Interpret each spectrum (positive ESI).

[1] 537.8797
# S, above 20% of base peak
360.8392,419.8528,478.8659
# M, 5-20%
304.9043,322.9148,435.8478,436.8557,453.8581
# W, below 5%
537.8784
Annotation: Likely inorganic or metal-containing ion. Observed at 13.5 min.

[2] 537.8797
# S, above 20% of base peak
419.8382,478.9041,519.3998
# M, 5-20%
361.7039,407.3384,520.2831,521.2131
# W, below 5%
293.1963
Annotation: Likely inorganic or metal-containing ion. A better scan would help confirm this. Observed at 13.5 min.

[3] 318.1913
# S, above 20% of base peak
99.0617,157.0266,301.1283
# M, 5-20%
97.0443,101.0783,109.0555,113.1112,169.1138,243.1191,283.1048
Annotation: The ion is C15H28NO6+. A better scan would help confirm this. Some main peaks are unassigned, so the spectrum may be mixed. Observed at 13.5 min.

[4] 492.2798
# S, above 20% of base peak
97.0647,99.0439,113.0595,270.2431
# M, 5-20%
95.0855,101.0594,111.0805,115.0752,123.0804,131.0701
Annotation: Formula candidates: C23H42NO10+, score 0.86; C27H42NO5S+, score 0.09. Top candidate: [M+NH4]+ of C23H38O10. Under C23H42NO10+: peaks explained: 270.2431 C16H32NO2+, 131.0701 C6H11O3+, 123.0804 C8H11O+, 115.0752 C6H11O2+, 113.0595 C6H9O2+, 111.0805 C7H11O+, 101.0594 C5H9O2+, 99.0439 C5H7O2+, 97.0647 C6H9O+, 95.0855 C7H11+. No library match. Observed at 13.5 min.

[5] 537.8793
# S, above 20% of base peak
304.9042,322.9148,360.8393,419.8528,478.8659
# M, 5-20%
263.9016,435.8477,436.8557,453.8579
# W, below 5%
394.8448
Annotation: Likely inorganic or metal-containing ion. Observed at 13.6 min.

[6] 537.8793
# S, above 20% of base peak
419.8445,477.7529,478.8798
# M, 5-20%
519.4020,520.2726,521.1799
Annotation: Likely inorganic or metal-containing ion. Observed at 13.6 min.

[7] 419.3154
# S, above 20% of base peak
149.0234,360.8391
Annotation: Ion C26H43O4+, likely [M+H]+ of C26H42O4; structure open. Some main peaks are unassigned, so the spectrum may be mixed. Observed at 13.7 min.

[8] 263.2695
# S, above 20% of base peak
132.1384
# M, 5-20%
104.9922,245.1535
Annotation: Ion formula probably C14H35N2O2+. Observed at 13.7 min.
Peak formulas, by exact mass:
- m/z 132.1384 C7H18NO+ loss of C7H17NO

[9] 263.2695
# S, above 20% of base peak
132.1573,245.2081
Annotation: Ion formula probably C14H35N2O2+. A better scan would help confirm this. Some main peaks are unassigned, so the spectrum may be mixed. Observed at 13.7 min.

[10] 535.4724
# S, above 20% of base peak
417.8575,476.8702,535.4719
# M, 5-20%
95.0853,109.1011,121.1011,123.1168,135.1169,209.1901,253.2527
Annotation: Ion formula probably C34H63O4+. A better scan would help confirm this. Observed at 13.7 min.

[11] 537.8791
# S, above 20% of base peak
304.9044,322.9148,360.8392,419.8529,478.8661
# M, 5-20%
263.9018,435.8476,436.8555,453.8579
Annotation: Likely inorganic or metal-containing ion. Observed at 13.8 min.

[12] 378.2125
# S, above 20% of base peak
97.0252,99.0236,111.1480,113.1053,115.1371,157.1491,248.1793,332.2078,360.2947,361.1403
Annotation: Losses from the precursor: CH2O2 to 332.2078. No formula scored well. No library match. Observed at 13.8 min.

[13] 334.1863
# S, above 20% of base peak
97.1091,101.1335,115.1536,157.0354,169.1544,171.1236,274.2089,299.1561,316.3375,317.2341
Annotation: The ion is C15H28NO7+. A better scan would help confirm this. Observed at 13.8 min.

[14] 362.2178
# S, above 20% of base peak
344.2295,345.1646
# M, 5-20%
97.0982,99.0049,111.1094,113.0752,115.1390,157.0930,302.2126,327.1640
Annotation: Ion formula probably C17H32NO7+. A better scan would help confirm this. Observed at 13.8 min.

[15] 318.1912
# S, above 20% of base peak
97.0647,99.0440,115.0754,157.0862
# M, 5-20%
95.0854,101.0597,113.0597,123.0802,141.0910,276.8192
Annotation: Ion C15H28NO6+, likely [M+NH4]+ of C15H24O6; structure open. Observed at 13.8 min.
Peak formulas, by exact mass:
- m/z 95.0854 C7H11+
- m/z 97.0647 C6H9O+
- m/z 99.0440 C5H7O2+
- m/z 101.0597 C5H9O2+
- m/z 113.0597 C6H9O2+
- m/z 115.0754 C6H11O2+
- m/z 123.0802 C8H11O+ loss of C7H17NO5
- m/z 141.0910 C8H13O2+ loss of C7H15NO4
- m/z 157.0862 C8H13O3+ loss of C7H15NO3
Ranked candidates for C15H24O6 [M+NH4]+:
- CC=COC1C(C2COC(C)(C)O2)OC2OC(C)(C)OC21, p=0.11
- not listed, p=0.89

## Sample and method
Organism: Homo sapiens
Acquired on: LTQ Velos ETD
Run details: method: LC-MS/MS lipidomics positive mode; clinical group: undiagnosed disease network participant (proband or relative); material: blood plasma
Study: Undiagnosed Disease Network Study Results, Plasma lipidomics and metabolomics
